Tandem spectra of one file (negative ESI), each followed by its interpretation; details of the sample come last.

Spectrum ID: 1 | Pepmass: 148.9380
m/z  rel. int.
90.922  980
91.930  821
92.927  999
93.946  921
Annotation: Likely inorganic or metal-containing ion. The spectrum may be mixed. tR 12.9 min. Collision energy 21.5.

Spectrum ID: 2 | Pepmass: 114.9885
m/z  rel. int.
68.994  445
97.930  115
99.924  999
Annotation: Likely inorganic or metal-containing ion. A better scan would help confirm this. The spectrum may be mixed. tR 12.8 min. Collision energy 21.5.

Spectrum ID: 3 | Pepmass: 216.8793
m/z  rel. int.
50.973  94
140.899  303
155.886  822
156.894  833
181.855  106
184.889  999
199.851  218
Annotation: Likely inorganic or metal-containing ion. The spectrum may be mixed. tR 12.8 min. Collision energy 21.5.

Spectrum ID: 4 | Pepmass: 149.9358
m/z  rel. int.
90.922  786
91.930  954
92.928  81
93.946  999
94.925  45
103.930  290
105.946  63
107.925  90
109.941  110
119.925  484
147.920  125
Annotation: Likely inorganic or metal-containing ion. tR 12.9 min. Collision energy 21.5.

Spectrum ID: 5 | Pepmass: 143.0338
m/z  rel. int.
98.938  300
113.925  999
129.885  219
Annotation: Likely inorganic or metal-containing ion. A better scan would help confirm this. The spectrum may be mixed. tR 12.9 min. Collision energy 21.5.

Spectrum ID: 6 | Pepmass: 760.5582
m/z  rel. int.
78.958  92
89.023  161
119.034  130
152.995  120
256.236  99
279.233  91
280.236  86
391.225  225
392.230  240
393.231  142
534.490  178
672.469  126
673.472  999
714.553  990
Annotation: Composition C41H78NO11-; not identified further. The spectrum may be mixed. tR 12.8 min. Collision energy 21.5.
Assigned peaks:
- 279.233 = C18H31O2-
- 392.230 = C18H34NO8-
- 393.231 = C25H31NO3-•
- 534.490 = C34H64NO3-
- 672.469 = C36H66NO10- (loss of C5H12O)
- 714.553 = C40H76NO9- (loss of CH2O2)

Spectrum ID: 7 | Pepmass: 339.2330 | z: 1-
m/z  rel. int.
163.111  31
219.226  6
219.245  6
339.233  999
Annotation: Composition C23H31O2-; not identified further. A better scan would help confirm this. tR 12.9 min. Collision energy 21.5.

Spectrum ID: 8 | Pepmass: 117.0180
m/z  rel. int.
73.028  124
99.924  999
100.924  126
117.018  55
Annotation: Likely inorganic or metal-containing ion. The spectrum may be mixed. tR 12.8 min. Collision energy 21.5.

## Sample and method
Species: Solanum lycopersicum
Acquired on: Thermo Q Exactive Plus Orbitrap
Study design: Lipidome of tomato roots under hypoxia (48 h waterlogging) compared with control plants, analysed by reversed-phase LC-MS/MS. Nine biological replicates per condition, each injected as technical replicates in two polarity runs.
Sample metadata: strain: Moneymaker; material: roots; method: C30 reversed phase, negative mode; extract: isopropanol/chloroform/methanol lipid extraction; treatment: hypoxia (48 h waterlogging)
Title: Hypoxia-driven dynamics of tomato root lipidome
